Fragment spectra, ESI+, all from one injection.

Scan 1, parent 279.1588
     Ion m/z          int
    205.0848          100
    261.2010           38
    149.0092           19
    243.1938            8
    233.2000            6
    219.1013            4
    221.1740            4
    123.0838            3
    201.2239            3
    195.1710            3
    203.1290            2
Ion formula C16H23O4+; adduct and structure open. This scan alone may not settle the call. Retention time: 6.2 min.

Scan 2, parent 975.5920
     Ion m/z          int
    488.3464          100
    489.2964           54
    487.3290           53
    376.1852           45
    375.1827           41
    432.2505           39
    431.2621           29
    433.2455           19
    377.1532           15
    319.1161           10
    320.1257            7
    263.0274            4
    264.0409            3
Best ion formula, uncertain: C58H87O8P2+. The selected precursor is its M+2 isotope peak. Retention time: 6.1 min.

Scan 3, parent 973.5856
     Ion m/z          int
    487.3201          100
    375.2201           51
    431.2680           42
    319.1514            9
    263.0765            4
Best ion formula, uncertain: C58H87O8P2+. This scan alone may not settle the call. Retention time: 6.1 min.
Peak assignments: m/z 431.2680 C19H45O6P2+; m/z 375.2201 C19H37O3P2+
Chance of each structure for C29H43O4P [2M+H]+: CC(C)(C)c1cc2c(c(C(C)(C)C)c1)OP(=O)(O)Oc1c(cc(C(C)(C)C)cc1C(C)(C)C)C2, p=30%; none of these, p=70%

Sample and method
Sample origin: Homo sapiens
MS platform: LTQ Orbitrap Velos
Study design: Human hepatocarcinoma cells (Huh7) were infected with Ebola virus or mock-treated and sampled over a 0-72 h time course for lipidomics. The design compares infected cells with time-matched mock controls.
Extract: chloroform/methanol lipid phase (MPLEx)
Time: 24 h
Material: hepatocarcinoma cell line cells
Method: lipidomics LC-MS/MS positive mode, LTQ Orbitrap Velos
Treatment: Ebola virus infection
Project: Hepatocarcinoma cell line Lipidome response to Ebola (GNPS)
Keywords: omics, lipidomics, Ebola
Accession: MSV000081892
